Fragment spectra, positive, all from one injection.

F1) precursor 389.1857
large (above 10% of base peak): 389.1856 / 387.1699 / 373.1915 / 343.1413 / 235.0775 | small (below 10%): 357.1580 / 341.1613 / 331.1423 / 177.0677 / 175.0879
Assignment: Tentative composition C24H25N2O3+. Possibly formed in the source. Elutes at 0.8 min.

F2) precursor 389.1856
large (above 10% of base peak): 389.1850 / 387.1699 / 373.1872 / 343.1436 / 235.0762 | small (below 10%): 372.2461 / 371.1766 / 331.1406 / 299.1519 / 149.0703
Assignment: Tentative composition C24H25N2O3+. Possibly formed in the source. Elutes at 0.8 min.

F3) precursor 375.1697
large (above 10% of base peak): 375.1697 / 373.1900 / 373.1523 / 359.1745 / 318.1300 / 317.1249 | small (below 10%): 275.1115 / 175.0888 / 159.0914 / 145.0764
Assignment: Unassigned. Elutes at 0.8 min.

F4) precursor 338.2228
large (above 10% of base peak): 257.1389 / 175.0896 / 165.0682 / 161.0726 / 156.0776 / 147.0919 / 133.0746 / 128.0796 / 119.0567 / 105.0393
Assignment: Unassigned. Elutes at 0.8 min.

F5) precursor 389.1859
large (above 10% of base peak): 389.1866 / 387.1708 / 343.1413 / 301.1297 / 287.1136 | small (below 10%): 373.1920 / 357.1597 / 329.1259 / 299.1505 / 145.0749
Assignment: Tentative composition C24H25N2O3+. Possibly formed in the source. Elutes at 0.8 min.

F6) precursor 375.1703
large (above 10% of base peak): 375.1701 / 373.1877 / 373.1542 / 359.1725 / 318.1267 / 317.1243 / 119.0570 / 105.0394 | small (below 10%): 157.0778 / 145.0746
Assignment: Unknown. Elutes at 0.8 min.

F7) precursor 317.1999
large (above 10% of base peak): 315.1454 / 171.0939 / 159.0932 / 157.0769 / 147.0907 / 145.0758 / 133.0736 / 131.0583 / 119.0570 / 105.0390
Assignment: Unknown. Elutes at 0.8 min.

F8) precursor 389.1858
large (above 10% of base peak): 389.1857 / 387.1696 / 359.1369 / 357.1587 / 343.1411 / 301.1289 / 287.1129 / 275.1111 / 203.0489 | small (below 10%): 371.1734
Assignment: Likely metal adduct ion. Estimated probability 0.50. Elutes at 0.8 min.

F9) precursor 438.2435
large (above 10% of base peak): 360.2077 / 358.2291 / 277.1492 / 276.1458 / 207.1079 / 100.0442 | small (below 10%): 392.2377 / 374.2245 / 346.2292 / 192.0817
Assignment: Candidate ion formulas, none certain: C22H36N3O4S+ 0.44. Elutes at 0.9 min.

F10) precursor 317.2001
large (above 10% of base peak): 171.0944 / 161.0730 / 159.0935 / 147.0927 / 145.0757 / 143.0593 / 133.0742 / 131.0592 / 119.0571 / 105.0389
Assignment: No confident match or formula. Elutes at 0.9 min.

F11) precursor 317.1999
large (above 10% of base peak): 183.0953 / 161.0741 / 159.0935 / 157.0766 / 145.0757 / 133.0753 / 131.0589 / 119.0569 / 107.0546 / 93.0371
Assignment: Not annotated. Elutes at 0.9 min.

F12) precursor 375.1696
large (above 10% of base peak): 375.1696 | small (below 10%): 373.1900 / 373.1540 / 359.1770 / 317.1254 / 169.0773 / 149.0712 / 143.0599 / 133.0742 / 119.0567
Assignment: No annotation. Elutes at 1.0 min.

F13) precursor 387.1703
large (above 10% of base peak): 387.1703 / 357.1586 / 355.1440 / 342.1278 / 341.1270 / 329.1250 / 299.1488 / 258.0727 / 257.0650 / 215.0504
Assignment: Tentative composition C24H23N2O3+. This scan alone may not settle the call. Elutes at 1.0 min.

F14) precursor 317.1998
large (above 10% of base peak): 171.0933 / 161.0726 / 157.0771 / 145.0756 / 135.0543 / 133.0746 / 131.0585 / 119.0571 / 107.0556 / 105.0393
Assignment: No confident match or formula. Elutes at 1.0 min.

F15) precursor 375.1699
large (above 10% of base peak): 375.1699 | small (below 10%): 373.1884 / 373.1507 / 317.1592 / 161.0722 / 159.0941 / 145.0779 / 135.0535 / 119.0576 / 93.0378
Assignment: No annotation. Elutes at 1.0 min.

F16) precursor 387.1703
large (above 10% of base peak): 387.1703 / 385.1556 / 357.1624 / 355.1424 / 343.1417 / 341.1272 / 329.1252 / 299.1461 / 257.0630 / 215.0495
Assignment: Candidate ion formulas, none certain: C16H27N4O5S+ 0.10. Neutral losses: CH4O to 355.1424, C2H6O to 341.1272. Elutes at 1.0 min.

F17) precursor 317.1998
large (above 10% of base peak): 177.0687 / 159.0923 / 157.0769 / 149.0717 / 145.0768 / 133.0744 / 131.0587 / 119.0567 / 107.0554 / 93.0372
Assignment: No confident match or formula. Elutes at 1.0 min.

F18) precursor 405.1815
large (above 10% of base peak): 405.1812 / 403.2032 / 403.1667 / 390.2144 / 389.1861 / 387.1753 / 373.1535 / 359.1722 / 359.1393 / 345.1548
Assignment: Tentative composition C24H25N2O4+. Elutes at 1.0 min.

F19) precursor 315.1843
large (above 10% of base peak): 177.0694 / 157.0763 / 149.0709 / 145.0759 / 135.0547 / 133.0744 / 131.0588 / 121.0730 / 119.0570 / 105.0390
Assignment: Not annotated. Elutes at 1.0 min.

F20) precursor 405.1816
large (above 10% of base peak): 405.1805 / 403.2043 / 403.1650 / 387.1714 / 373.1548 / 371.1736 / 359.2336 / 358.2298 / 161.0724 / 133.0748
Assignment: Tentative composition C24H25N2O4+. This scan alone may not settle the call. Elutes at 1.1 min.

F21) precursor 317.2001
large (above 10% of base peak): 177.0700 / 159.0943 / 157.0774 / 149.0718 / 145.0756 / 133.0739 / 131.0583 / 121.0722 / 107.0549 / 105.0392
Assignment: No annotation. Elutes at 1.1 min.

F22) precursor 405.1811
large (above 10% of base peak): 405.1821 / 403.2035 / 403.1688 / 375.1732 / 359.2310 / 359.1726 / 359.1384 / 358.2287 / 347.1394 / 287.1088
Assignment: Tentative composition C24H25N2O4+. This scan alone may not settle the call. Elutes at 1.1 min.

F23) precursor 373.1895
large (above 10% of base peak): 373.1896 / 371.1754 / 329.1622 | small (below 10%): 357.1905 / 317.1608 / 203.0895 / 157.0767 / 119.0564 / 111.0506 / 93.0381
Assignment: Not annotated. Elutes at 1.1 min.

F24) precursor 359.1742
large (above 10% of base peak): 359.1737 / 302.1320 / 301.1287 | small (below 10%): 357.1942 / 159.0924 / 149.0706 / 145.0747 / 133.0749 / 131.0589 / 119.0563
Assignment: Likely metal adduct ion. Estimated probability 0.56. Elutes at 1.1 min.

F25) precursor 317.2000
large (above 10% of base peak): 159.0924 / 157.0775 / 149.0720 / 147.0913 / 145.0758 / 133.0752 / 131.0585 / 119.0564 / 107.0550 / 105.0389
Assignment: Unassigned. Elutes at 1.1 min.

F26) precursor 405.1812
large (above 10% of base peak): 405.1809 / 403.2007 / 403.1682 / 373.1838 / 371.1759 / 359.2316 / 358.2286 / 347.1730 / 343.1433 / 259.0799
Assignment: Tentative composition C24H25N2O4+. This scan alone may not settle the call. Elutes at 1.1 min.

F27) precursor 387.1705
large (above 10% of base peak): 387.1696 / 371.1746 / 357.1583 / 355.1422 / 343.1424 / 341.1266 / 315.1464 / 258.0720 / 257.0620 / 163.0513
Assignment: Tentative composition C24H23N2O3+. Another ion of the same compound would help confirm this. Elutes at 1.1 min.

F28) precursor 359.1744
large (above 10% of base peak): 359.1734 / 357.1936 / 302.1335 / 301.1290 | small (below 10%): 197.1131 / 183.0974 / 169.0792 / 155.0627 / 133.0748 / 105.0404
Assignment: Likely metal adduct ion. Estimated probability 0.56. Elutes at 1.2 min.

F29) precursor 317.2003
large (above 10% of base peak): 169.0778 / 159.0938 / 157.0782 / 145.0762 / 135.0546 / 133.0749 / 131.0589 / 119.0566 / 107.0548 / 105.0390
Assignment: No annotation. Elutes at 1.2 min.

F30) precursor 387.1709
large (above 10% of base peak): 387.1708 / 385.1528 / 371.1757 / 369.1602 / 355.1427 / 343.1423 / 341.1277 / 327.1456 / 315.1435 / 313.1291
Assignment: Tentative composition C24H23N2O3+. Another ion of the same compound would help confirm this. Elutes at 1.2 min.

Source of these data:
Sample origin: Sarcophyton glaucum
Acquired on: maXis
Method: C18 reverse phase, ESI positive, maXis
Genotype: clade D
Extract: dichloromethane-methanol (1:1)
Latitude and longitude as deposited: 7.27 N, 134.53 E
Material: soft coral tissue, dried
Dataset: Sarcophyton coral samples from Palau
MassIVE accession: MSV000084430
